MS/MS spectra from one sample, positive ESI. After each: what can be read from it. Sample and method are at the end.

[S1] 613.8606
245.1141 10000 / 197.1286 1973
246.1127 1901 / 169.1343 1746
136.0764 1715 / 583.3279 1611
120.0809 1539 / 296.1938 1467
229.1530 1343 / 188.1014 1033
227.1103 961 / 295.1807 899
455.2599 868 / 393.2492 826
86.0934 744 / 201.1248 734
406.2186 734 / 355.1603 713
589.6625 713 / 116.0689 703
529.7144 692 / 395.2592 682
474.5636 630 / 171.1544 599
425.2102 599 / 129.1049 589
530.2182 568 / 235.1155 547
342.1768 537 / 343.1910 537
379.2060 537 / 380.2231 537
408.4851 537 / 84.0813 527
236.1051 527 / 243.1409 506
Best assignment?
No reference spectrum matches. No formula scored well. Fragments with one fitting formula: 169.1343 C9H17N2O+, 136.0764 C8H10NO+, 120.0809 C8H10N+, 84.0813 C5H10N+. Retention 3.2 min.

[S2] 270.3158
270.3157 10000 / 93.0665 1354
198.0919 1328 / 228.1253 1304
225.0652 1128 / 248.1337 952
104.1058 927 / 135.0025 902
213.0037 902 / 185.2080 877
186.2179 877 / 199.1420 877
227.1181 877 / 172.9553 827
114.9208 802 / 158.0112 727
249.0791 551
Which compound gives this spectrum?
Tentative composition C18H40N+. Retention 6.1 min.

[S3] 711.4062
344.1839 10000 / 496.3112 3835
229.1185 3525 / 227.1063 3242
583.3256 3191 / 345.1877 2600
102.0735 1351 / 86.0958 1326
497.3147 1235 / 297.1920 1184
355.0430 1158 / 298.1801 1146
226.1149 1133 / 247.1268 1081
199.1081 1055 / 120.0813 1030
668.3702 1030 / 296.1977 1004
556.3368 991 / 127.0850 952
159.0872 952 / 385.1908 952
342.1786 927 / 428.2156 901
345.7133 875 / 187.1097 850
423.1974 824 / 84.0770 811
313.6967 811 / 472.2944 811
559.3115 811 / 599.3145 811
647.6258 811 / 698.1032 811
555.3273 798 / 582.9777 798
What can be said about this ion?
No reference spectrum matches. No formula scored well. Fragments with one fitting formula: 120.0813 C8H10N+, 86.0958 C5H12N+. Retention 3.4 min.

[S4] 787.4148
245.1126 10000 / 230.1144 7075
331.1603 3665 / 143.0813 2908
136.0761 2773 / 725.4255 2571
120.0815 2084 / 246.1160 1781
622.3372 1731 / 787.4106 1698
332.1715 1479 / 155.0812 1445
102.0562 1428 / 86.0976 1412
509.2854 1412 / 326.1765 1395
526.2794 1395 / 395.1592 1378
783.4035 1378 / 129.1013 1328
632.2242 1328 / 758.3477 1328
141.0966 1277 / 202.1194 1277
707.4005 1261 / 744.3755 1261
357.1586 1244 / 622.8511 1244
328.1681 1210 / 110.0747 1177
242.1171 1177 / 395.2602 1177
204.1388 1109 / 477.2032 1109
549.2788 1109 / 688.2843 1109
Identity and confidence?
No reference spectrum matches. No formula scored well. Fragments with one fitting formula: 143.0813 C6H11N2O2+, 136.0761 C8H10NO+, 120.0815 C8H10N+. Retention 3.2 min.

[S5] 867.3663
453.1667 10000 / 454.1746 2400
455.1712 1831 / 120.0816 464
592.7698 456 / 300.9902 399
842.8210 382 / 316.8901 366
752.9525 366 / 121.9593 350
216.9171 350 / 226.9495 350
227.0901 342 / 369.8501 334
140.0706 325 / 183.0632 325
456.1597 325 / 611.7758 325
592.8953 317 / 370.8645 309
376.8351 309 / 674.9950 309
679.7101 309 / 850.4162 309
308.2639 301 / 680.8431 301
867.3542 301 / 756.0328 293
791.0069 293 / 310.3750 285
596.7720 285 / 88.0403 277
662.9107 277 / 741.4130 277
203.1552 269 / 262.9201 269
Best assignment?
Tentative composition C42H52N8NaO11+. Retention 5.5 min.
Peak assignments: 120.0816 = C8H10N+

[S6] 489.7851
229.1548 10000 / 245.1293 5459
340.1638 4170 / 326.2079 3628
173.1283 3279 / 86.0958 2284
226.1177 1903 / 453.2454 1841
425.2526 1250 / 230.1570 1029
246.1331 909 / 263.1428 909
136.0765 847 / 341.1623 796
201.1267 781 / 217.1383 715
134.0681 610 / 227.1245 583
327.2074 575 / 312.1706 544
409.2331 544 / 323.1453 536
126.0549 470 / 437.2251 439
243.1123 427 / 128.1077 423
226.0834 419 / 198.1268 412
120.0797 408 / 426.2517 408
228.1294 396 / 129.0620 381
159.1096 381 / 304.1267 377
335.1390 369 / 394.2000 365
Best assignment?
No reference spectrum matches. No formula scored well. Fragments with one fitting formula: 136.0765 C8H10NO+, 86.0958 C5H12N+. Retention 2.8 min.

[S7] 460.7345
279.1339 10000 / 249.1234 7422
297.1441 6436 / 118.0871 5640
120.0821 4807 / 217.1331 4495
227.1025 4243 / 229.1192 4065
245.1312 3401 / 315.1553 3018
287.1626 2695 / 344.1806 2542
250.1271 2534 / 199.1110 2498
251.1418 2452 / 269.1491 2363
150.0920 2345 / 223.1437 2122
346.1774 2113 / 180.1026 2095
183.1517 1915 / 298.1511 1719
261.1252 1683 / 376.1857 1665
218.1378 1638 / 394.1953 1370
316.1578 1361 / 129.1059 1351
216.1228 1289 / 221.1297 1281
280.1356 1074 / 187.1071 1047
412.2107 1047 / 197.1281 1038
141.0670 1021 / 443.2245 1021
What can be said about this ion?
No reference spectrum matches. No formula scored well. Fragments with one fitting formula: 150.0920 C9H12NO+, 118.0871 C5H12NO2+. Retention 2.7 min.

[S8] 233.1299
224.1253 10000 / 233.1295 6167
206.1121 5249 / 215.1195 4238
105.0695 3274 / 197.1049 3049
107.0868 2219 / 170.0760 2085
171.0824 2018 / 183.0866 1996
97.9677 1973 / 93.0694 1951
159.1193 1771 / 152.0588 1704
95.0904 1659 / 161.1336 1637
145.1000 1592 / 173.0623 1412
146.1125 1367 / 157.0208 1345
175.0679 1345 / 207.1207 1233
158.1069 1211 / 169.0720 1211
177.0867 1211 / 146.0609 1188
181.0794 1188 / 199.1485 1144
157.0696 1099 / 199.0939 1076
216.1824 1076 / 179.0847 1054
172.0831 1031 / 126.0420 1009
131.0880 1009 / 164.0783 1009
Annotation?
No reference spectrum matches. No formula scored well. Precursor loses H2O to 215.1195. Fragments with one fitting formula: 105.0695 C8H9+, 93.0694 C7H9+. Retention 4.9 min.

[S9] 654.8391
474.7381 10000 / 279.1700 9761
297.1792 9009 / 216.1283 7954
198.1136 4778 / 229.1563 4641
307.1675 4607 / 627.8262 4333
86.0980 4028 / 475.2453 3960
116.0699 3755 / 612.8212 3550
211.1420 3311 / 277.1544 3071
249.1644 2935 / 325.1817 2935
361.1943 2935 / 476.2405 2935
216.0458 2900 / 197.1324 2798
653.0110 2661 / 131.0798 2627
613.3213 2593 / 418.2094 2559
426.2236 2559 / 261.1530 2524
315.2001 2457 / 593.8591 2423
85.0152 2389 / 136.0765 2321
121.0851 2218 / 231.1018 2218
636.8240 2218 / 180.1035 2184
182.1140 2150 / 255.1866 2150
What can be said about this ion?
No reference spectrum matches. No formula scored well. Precursor loses HCN to 627.8262. Fragments with one fitting formula: 136.0765 C8H10NO+, 121.0851 C5H13O3+, 116.0699 C5H10NO2+. Retention 3.0 min.

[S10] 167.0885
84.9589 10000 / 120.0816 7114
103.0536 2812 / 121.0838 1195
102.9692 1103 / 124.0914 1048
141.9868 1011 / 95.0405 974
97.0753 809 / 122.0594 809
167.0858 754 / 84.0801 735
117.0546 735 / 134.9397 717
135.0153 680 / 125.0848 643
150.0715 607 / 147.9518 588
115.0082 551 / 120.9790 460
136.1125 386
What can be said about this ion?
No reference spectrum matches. No formula scored well. Fragments with one fitting formula: 97.0753 C5H9N2+. Retention 4.2 min.

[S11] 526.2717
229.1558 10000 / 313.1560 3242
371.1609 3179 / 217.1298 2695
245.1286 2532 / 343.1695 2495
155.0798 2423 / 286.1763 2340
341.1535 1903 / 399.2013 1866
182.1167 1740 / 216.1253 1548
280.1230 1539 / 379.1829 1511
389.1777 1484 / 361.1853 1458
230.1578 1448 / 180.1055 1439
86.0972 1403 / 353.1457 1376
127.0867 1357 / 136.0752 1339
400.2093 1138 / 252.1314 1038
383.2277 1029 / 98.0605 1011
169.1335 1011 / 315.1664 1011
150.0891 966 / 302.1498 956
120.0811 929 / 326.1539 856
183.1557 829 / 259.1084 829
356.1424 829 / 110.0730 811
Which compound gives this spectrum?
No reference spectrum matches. No formula scored well. Fragments with one fitting formula: 127.0867 C6H11N2O+, 120.0811 C8H10N+, 98.0605 C5H8NO+, 86.0972 C5H12N+. Retention 3.0 min.

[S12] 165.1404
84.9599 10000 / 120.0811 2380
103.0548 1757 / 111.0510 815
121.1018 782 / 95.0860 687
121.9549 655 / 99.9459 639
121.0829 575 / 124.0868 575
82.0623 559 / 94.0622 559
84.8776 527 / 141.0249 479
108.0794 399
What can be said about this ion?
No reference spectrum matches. No formula scored well. Fragments with one fitting formula: 121.1018 C9H13+, 120.0811 C8H10N+, 95.0860 C7H11+. Retention 4.5 min.

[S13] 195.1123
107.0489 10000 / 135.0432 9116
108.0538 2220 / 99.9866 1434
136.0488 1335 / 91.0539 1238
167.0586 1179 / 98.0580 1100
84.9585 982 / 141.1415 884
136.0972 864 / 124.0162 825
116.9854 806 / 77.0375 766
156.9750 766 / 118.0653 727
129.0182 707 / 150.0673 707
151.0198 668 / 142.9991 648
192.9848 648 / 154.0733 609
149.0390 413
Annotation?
Composition C10H15N2O2+; not identified further. A better scan would help confirm this. Retention 4.6 min.
Peak assignments: 91.0539 = C7H7+ | 107.0489 = C7H7O+ (loss of C3H8N2O) | 118.0653 = C8H8N+ (loss of C2H7NO2) | 135.0432 = C8H7O2+ (loss of C2H8N2)
Structure candidates for C10H14N2O2 [M+H]+, most likely first: 4-[(2-aminoethylamino)methyl]benzoic acid, NCCNCc1ccc(C(=O)O)cc1, p=0.09 | 2-aminoethyl 4-(aminomethyl)benzoate, NCCOC(=O)c1ccc(CN)cc1, p=0.04 | none of these, p=0.87

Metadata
Sample origin: Fusobacterium nucleatum
Acquired on: maXis
Run details: extract: methanol; time: 72 h anaerobic incubation; material: bacterial culture; medium: reinforced clostridial medium with bile salts; strain: Fusobacterium nucleatum subsp. polymorphum F0401; method: polar C18 reverse phase, positive ESI, maXis Q-ToF
Title: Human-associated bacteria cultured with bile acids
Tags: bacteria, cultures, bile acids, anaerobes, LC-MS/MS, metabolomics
